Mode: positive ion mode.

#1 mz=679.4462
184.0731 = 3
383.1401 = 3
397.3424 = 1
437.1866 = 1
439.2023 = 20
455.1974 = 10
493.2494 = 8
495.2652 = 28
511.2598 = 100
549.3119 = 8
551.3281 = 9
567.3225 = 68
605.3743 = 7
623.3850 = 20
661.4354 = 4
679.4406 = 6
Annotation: Ion formula probably C42H64O5P+. RT = 16.1 min.
Peaks: 679.4406: C42H64O5P+ precursor | 661.4354: C42H62O4P+ loss of H2O | 623.3850: C38H56O5P+ loss of C4H8 | 605.3743: C38H54O4P+ loss of C4H10O | 567.3225: C34H48O5P+ | 551.3281: C34H48O4P+ | 549.3119: C34H46O4P+ | 511.2598: C30H40O5P+ | 495.2652: C30H40O4P+ | 493.2494: C30H38O4P+ | 455.1974: C26H32O5P+ | 439.2023: C26H32O4P+
Possible structures for C42H63O5P [M+H]+ (probability): CC(C)(C)c1ccc(OP(=O)(Oc2ccc(C(C)(C)C)cc2C(C)(C)C)Oc2ccc(C(C)(C)CO)cc2C(C)(C)C)c(C(C)(C)C)c1 (in silico) 14% | none of these 86%

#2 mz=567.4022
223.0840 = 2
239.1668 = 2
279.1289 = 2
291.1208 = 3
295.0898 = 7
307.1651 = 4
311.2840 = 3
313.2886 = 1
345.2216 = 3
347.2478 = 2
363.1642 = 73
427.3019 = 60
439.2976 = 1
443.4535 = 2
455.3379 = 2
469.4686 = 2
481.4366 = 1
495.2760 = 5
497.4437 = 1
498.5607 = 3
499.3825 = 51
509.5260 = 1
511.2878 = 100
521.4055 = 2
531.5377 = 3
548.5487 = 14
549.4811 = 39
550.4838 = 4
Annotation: Ion formula probably C36H55O5+. A better scan would help confirm this. Some main peaks are unassigned, so the spectrum may be mixed. RT = 16.2 min

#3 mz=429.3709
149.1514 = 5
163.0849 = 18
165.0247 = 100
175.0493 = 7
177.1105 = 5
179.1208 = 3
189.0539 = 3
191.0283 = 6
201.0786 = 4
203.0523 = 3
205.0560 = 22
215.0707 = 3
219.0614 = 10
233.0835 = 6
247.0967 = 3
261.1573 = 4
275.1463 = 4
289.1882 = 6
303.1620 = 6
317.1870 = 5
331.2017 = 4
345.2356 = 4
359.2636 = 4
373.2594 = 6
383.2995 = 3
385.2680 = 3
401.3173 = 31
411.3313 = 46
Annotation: Composition C29H49O2+; not identified further. A better scan would help confirm this. Some main peaks are unassigned, so the spectrum may be mixed. RT = 16.3 min

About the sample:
Source given for the study: soil microbial community
Instrument: LTQ Orbitrap Velos Pro
Sample: material: arid grassland soil; method: LC-MS/MS positive mode, reversed-phase lipidomics; time: 30 min after wet-up; treatment: rewetting with water to 19% gravimetric water
Study: Influence of drought and wet-up on the soil lipidome (PNNL Soils SFA)
